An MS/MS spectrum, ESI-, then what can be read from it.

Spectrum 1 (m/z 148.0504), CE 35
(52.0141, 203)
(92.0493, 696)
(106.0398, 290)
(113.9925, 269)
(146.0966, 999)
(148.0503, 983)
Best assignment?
Neutral losses: C2H2O to 106.0398. Fragments with one fitting formula: 92.0493 C6H6N-. Retention time: 1.2 min.

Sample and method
Acquired on: Q Exactive
Run details: latitude and longitude as deposited: 48.15 N, 123.01 W; method: HILIC negative mode DDA; time: 96 hours; material: marine particulate matter on filter; dose: 90 nM; setting: Puget Sound seawater, 8 m depth, summer; treatment: 13C7,15N-labelled homarine
Dataset: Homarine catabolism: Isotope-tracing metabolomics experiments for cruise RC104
